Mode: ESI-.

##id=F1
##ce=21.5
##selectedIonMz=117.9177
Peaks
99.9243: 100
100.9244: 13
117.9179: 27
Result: Reads as inorganic or metal-containing ion. A better scan would help confirm this. Estimated probability 0.78. The spectrum may be mixed. It comes off at 1864 s.

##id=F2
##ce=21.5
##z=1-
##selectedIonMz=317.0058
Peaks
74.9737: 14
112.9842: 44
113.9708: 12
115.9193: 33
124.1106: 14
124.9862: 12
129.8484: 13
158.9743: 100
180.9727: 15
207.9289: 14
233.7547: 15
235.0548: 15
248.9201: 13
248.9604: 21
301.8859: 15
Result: Reads as inorganic or metal-containing ion. Estimated probability 0.80. It comes off at 1864 s.

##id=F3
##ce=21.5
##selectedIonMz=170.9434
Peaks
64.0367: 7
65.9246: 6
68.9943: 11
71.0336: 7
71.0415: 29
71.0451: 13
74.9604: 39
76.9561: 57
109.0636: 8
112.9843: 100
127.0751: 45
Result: Reads as inorganic or metal-containing ion. Estimated probability 0.80. The spectrum may be mixed. It comes off at 1865 s.

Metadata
Species: Solanum lycopersicum
Instrument: Thermo Q Exactive Plus Orbitrap
Study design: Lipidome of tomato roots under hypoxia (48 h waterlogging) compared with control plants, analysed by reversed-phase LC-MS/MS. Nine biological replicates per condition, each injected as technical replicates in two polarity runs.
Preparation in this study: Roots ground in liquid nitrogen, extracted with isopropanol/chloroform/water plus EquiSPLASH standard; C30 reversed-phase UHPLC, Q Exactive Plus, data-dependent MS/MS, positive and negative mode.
Treatment: control (no waterlogging)
Strain: Moneymaker
Method: C30 reversed phase, negative mode
Extract: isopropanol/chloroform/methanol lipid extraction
Material: roots
Title: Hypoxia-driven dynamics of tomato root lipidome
